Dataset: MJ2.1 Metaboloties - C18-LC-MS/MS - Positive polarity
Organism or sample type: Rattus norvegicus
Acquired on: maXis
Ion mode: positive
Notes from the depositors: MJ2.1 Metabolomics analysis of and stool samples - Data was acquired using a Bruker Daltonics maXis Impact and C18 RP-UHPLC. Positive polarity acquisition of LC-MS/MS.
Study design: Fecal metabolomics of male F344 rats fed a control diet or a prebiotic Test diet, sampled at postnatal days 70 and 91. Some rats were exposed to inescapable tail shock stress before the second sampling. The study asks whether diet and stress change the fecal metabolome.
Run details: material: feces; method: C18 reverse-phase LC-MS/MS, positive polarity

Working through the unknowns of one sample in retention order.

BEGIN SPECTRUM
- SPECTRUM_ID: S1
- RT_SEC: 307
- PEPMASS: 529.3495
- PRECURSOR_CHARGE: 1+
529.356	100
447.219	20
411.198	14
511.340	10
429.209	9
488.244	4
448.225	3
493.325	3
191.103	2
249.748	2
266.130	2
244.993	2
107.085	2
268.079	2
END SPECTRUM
Losses from the precursor: H2O to 511.340. Small ions: 107.085 C8H11+. No confident formula. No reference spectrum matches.

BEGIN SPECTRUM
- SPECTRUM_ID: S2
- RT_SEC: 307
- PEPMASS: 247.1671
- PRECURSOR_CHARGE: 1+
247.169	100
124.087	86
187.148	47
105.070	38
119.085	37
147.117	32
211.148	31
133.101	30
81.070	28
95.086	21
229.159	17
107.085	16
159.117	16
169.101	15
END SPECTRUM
Possibly a dimer of the ion at 124.087. Small ions: 119.085 C9H11+, 107.085 C8H11+, 95.086 C7H11+, 81.070 C6H9+. No confident formula. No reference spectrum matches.

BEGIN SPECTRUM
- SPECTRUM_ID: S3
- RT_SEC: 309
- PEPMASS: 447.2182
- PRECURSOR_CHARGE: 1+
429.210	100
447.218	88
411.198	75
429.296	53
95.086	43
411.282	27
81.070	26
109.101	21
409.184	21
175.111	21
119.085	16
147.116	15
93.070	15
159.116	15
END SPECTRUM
Losses from the precursor: 2 H2O to 411.198. Small ions: 159.116 C12H15+, 147.116 C11H15+, 119.085 C9H11+, 109.101 C8H13+, 95.086 C7H11+, 93.070 C7H9+, 81.070 C6H9+. No confident formula. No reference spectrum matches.

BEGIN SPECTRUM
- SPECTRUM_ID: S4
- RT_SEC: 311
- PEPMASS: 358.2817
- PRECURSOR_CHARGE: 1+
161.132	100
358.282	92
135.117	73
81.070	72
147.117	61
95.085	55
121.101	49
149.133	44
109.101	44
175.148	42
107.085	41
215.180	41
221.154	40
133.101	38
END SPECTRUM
Small ions: 161.132 C12H17+, 149.133 C11H17+, 147.117 C11H15+, 135.117 C10H15+, 133.101 C10H13+, 121.101 C9H13+, 109.101 C8H13+, 107.085 C8H11+, 95.085 C7H11+, 81.070 C6H9+. No confident formula. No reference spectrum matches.

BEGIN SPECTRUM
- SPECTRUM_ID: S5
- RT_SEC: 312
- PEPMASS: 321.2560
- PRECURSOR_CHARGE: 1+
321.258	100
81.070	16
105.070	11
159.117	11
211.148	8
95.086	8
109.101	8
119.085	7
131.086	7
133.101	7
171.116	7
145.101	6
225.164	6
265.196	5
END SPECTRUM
Best ion formula, uncertain: C24H33+.
Fragment ions: 81.070 C6H9+ | 95.086 C7H11+ | 105.070 C8H9+ | 109.101 C8H13+ | 119.085 C9H11+ | 131.086 C10H11+ | 133.101 C10H13+ | 145.101 C11H13+ | 159.117 C12H15+ | 171.116 C13H15+ | 211.148 C16H19+ | 225.164 C17H21+ | 265.196 C20H25+ | 321.258 C24H33+ (precursor)
Ranked candidates for C24H36O2 [M+H-2H2O]+: CC12CCC(O)CC1=CC(O)C1C2CCC2(C)C(C3=CCCC3)CCC12 0.30 | CC#CC(C)(O)C1CCC2C3CC=C4CC(O)CCC4(C)C3CCC21C 0.07 | CC12CCC(C3=CCCC3)CC1=CC(O)C1C2CCC2(C)C(O)CCC12 0.07 | C=CCC1(O)CC2C3CC=C4CC(O)CCC4(C)C3CCC2(C)C1=CC 0.04 | none of these 0.52

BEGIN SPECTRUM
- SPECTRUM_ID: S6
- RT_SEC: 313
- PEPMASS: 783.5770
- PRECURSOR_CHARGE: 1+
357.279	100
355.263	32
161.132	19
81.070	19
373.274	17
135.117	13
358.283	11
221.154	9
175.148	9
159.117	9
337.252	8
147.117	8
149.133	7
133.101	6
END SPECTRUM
Best ion formula, uncertain: C48H79O8+.
Fragment ions: 81.070 C6H9+ | 133.101 C10H13+ | 135.117 C10H15+ | 147.117 C11H15+ | 149.133 C11H17+ | 159.117 C12H15+ | 161.132 C12H17+ | 175.148 C13H19+ | 221.154 C14H21O2+ | 337.252 C24H33O+ | 355.263 C24H35O2+ | 357.279 C24H37O2+ | 373.274 C24H37O3+
Ranked candidates for C48H78O8 [M+H]+: CC(CCC(=O)O)C1CCC2C3C(O)CC4CC(OC(=O)CCC(C)C5CCC6C7C(O)CC8CC(O)CCC8(C)C7CC(O)C56C)CCC4(C)C3CCC12C 0.08 | CC(CCC(=O)OC1CCC2(C)C(C1)CC(O)C1C2CC(O)C2(C)C(C(C)CCC(=O)O)CCC12)C1CCC2C3CCC4CC(O)CCC4(C)C3CC(O)C12C 0.03 | none of these 0.89

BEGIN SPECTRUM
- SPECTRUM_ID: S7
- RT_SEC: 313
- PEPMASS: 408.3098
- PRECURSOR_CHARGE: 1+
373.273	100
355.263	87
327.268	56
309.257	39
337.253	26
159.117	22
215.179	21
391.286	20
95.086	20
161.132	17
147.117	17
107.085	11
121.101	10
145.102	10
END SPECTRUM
[M+NH4]+ of C24H38O4; best candidate, uncertain: 12-Ketolithocholic acid, CC(CCC(=O)O)C1CCC2C3CCC4CC(O)CCC4(C)C3CC(=O)C12C. Class: Steroids and steroid derivatives.
Fragment ions: 95.086 C7H11+ | 107.085 C8H11+ | 121.101 C9H13+ | 145.102 C11H13+ | 147.117 C11H15+ | 159.117 C12H15+ | 161.132 C12H17+ | 215.179 C16H23+ | 309.257 C23H33+ | 327.268 C23H35O+ | 337.253 C24H33O+ | 355.263 C24H35O2+ | 373.273 C24H37O3+ | 391.286 C24H39O4+
Ranked candidates for C24H38O4 [M+NH4]+: 12-Ketolithocholic acid, CC(CCC(=O)O)C1CCC2C3CCC4CC(O)CCC4(C)C3CC(=O)C12C 0.55 | 7beta-Hydroxy-12-oxo-5beta-cholan-24-oic Acid, CC(CCC(=O)O)C1CCC2C3C(O)CC4CCCCC4(C)C3CC(=O)C12C 0.07 | 3a,7k-chenodeoxy-cholic-acid, CC(CCC(=O)O)C1CCC2C3C(=O)CC4CC(O)CCC4(C)C3CCC12C 0.06 | none of these 0.32

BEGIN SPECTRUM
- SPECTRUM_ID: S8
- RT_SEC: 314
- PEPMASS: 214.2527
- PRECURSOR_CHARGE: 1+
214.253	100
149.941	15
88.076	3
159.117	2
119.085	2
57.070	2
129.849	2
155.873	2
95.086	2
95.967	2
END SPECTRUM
Best ion formula, uncertain: C14H32N+.

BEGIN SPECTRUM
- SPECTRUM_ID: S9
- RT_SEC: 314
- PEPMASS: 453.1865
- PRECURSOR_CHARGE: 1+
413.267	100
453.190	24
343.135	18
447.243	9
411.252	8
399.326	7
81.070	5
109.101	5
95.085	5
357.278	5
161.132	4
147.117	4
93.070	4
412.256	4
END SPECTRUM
Small ions: 109.101 C8H13+, 95.085 C7H11+, 81.070 C6H9+. No confident formula. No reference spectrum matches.

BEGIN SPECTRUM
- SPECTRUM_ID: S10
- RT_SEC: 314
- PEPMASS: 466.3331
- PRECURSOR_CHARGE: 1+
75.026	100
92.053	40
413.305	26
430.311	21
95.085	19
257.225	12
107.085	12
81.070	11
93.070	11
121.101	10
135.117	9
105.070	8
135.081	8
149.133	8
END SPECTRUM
[M+H]+ of C27H47NO3S; a weak lead is CSCCNC(=O)CCC(C)C1CCC2C3C(O)CC4CC(O)CCC4(C)C3CCC12C or something close to it. Class: Steroids and steroid derivatives. A better scan would help confirm this.
Fragment ions: 75.026 C3H7S+ | 81.070 C6H9+ | 92.053 C3H10NS+ | 93.070 C7H9+ | 95.085 C7H11+ | 105.070 C8H9+ | 107.085 C8H11+ | 121.101 C9H13+ | 135.081 C9H11O+ | 135.117 C10H15+ | 149.133 C11H17+ | 257.225 C19H29+
Ranked candidates for C27H47NO3S [M+H]+: CSCCNC(=O)CCC(C)C1CCC2C3C(O)CC4CC(O)CCC4(C)C3CCC12C 0.16 | CSCCNC(=O)CCC(C)C1CCC2C3CCC4CC(O)CCC4(C)C3CC(O)C12C 0.06 | CSCCNC(=O)CCC(C)C1CCC2C3CC(O)C4CC(O)CCC4(C)C3CCC12C (in silico) 0.04 | none of these 0.74

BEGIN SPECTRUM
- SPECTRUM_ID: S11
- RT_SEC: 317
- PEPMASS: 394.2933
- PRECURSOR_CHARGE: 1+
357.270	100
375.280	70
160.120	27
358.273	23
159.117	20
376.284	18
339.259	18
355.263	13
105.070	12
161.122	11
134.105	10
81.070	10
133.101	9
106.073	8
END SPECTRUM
Small ions: 159.117 C12H15+, 133.101 C10H13+, 105.070 C8H9+, 81.070 C6H9+. No confident formula. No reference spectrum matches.

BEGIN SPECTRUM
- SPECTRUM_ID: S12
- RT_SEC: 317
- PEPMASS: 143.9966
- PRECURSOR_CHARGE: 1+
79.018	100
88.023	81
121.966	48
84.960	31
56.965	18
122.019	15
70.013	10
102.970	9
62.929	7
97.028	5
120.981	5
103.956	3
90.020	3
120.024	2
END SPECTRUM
Small ions: 97.028 C5H5O2+, 79.018 C5H3O+. No confident formula. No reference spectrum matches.

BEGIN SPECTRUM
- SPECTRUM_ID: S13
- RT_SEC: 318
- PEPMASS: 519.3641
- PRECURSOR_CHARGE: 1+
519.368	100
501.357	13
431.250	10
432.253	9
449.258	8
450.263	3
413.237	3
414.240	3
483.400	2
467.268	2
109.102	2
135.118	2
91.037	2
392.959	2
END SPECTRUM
Ion C29H52NaO6+, likely [M+Na]+ of C29H52O6; structure open.

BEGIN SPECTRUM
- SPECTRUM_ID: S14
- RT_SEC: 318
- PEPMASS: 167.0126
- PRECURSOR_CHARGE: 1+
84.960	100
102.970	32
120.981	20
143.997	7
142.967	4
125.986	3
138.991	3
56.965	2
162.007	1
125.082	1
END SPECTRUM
Likely inorganic or metal-containing ion.

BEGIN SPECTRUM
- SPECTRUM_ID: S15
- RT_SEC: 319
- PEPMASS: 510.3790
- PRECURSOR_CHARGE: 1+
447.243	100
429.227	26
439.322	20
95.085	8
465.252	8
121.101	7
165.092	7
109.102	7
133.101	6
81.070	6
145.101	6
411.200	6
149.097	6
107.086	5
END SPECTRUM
Best ion formula, uncertain: C29H52NO6+. A better scan would help confirm this. Some main peaks are unassigned, so the spectrum may be mixed.

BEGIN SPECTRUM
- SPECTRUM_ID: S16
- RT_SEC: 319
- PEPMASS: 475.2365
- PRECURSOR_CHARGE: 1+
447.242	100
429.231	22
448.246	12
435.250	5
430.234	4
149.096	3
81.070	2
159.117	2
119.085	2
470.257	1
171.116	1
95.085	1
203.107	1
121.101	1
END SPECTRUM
Losses from the precursor: CO to 447.242, CH2O2 to 429.231. Candidate ion formulas, none certain: C32H31N2O2+ (75% of fragment height). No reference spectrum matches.

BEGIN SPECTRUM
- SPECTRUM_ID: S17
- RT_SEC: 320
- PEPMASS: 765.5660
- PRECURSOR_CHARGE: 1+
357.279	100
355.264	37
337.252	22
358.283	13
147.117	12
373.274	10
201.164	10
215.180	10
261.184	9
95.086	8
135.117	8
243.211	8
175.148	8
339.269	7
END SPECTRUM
[M+H]+ of C48H76O7; a weak lead is CC(CCC(=O)OC1CCC2(C)C(C1)CC(O)C1C2CCC2(C)C(C(C)CCC(=O)O)CCC12)C1CCC2C3C(=O)CC4CC(O)CCC4(C)C3CCC12C or something close to it. Class: Steroids and steroid derivatives. A better scan would help confirm this.
Fragment ions: 95.086 C7H11+ | 135.117 C10H15+ | 147.117 C11H15+ | 175.148 C13H19+ | 201.164 C15H21+ | 215.180 C16H23+ | 243.211 C18H27+ | 261.184 C17H25O2+ | 337.252 C24H33O+ | 339.269 C24H35O+ | 355.264 C24H35O2+ | 357.279 C24H37O2+ | 373.274 C24H37O3+
Ranked candidates: CC(CCC(=O)OC1CCC2(C)C(C1)CC(O)C1C2CCC2(C)C(C(C)CCC(=O)O)CCC12)C1CCC2C3C(=O)CC4CC(O)CCC4(C)C3CCC12C as [M+H]+ 0.22 | CC(CCC(=O)O)C1CCC2C3C(O)CC4CC(OC(=O)CCC(C)C5CCC6C7C(O)CC8CC(O)CCC8(C)C7CC(O)C56C)CCC4(C)C3CCC12C as [M+H-H2O]+ 0.07 | CC(CCC(=O)OC1CCC2(C)C(CCC3C2CC(O)C2(C)C(C(C)CCC(=O)O)CCC32)C1)C1CCC2C3CCC4CC(O)CCC4(C)C3CC(=O)C12C as [M+H]+ 0.04 | none of these 0.67

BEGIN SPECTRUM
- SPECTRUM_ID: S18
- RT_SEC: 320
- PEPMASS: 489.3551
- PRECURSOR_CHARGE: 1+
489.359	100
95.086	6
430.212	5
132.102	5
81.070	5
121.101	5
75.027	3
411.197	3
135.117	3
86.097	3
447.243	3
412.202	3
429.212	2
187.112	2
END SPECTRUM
Small ions: 135.117 C10H15+, 121.101 C9H13+, 95.086 C7H11+, 86.097 C5H12N+, 81.070 C6H9+. No confident formula. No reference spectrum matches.

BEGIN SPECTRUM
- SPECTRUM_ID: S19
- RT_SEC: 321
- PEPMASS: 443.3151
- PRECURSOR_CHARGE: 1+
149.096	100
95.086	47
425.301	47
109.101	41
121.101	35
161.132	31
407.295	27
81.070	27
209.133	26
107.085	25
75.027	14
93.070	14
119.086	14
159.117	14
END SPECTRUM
Best ion formula, uncertain: C28H43O4+.
Fragment ions: 81.070 C6H9+ | 93.070 C7H9+ | 95.086 C7H11+ | 107.085 C8H11+ | 109.101 C8H13+ | 119.086 C9H11+ | 121.101 C9H13+ | 149.096 C10H13O+ | 159.117 C12H15+ | 161.132 C12H17+ | 209.133 C16H17+ | 407.295 C28H39O2+

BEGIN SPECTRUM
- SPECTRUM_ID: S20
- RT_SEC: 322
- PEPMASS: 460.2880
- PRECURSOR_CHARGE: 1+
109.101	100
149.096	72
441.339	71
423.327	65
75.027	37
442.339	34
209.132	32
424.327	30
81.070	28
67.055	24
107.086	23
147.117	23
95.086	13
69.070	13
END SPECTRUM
Small ions: 149.096 C10H13O+, 147.117 C11H15+, 109.101 C8H13+, 107.086 C8H11+, 95.086 C7H11+, 81.070 C6H9+, 69.070 C5H9+, 67.055 C5H7+. No confident formula. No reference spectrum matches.

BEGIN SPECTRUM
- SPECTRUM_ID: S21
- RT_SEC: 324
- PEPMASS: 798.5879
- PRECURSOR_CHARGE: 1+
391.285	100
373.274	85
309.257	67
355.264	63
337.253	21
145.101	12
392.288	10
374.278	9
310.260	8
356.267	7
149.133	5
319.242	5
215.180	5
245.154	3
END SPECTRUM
[2M+NH4]+ of C24H38O4; best candidate, uncertain: 12-Ketolithocholic acid, CC(CCC(=O)O)C1CCC2C3CCC4CC(O)CCC4(C)C3CC(=O)C12C. Class: Steroids and steroid derivatives. This ion alone may not settle the call.
Fragment ions: 145.101 C11H13+ | 149.133 C11H17+ | 215.180 C16H23+ | 309.257 C23H33+ | 319.242 C24H31+ | 337.253 C24H33O+ | 355.264 C24H35O2+ | 373.274 C24H37O3+ | 391.285 C24H39O4+

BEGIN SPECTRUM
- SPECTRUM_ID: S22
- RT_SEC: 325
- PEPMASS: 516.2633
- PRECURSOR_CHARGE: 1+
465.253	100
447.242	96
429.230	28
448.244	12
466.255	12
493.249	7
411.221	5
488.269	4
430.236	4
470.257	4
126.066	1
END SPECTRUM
Candidate ion formulas, none certain: C25H42NO8S+ (91% of fragment height). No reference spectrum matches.

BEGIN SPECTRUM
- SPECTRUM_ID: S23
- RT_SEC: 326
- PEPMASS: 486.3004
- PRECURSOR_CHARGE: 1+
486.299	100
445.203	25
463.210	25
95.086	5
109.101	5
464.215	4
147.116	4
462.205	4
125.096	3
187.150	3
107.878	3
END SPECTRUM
Best ion formula, uncertain: C27H45NNaO3S+. This ion alone may not settle the call.

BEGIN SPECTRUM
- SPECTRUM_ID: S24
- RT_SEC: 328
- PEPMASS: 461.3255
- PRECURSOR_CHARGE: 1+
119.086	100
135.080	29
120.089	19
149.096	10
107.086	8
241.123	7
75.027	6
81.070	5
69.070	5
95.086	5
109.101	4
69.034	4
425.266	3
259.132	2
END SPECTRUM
Best ion formula, uncertain: C28H45O5+.
Fragment ions: 69.034 C4H5O+ | 69.070 C5H9+ | 81.070 C6H9+ | 95.086 C7H11+ | 107.086 C8H11+ | 109.101 C8H13+ | 119.086 C9H11+ | 135.080 C9H11O+ | 149.096 C10H13O+ | 241.123 C16H17O2+

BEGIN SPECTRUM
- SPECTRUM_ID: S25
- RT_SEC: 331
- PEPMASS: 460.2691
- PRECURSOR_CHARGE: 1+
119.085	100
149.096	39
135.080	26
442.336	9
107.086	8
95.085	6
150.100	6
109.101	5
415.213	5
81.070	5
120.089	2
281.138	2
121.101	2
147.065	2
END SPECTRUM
Ion C26H38NO6+, likely [M+NH4]+ of C26H34O6; structure open.
Fragment ions: 81.070 C6H9+ | 95.085 C7H11+ | 107.086 C8H11+ | 109.101 C8H13+ | 119.085 C9H11+ | 135.080 C9H11O+ | 149.096 C10H13O+ | 415.213 C24H31O6+

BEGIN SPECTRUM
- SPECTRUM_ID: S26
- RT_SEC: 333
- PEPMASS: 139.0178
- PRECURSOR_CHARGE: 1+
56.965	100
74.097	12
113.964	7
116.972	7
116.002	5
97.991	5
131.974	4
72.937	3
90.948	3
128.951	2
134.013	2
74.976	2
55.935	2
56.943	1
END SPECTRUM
Likely inorganic or metal-containing ion.

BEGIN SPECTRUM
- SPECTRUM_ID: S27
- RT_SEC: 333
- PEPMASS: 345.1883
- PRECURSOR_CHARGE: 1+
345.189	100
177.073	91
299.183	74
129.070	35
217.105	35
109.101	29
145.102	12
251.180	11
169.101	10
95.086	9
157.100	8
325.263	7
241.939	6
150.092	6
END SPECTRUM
Ion C21H29O2S+, likely [M+H]+ of C21H28O2S; structure open. Class: Prenol lipids.
Fragment ions: 95.086 C7H11+ | 109.101 C8H13+ | 129.070 C10H9+ | 145.102 C11H13+ | 157.100 C12H13+ | 169.101 C13H13+ | 177.073 C11H13S+ | 217.105 C14H17S+ | 251.180 C19H23+ | 299.183 C20H27S+ | 345.189 C21H29O2S+ (precursor)

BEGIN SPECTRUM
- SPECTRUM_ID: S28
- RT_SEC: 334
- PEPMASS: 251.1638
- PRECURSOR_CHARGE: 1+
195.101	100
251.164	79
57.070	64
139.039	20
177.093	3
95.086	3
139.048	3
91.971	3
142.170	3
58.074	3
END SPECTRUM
[M+H]+ of C15H22O3, probably 3,5-Di-Tert-Butyl-4-Hydroxybenzoic Acid, CC(C)(C)c1cc(C(=O)O)cc(C(C)(C)C)c1O. Class: Benzene and substituted derivatives.
Fragment ions: 57.070 C4H9+ | 139.039 C7H7O3+ | 195.101 C11H15O3+ | 251.164 C15H23O3+ (precursor)
Ranked candidates for C15H22O3 [M+H]+: 3,5-Di-Tert-Butyl-4-Hydroxybenzoic Acid, CC(C)(C)c1cc(C(=O)O)cc(C(C)(C)C)c1O 0.70 | none of these 0.30

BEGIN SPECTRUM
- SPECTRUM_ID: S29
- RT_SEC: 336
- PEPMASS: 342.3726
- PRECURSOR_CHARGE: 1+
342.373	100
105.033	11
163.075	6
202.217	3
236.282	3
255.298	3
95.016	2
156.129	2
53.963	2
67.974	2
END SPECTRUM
Best ion formula, uncertain: C22H48NO+.
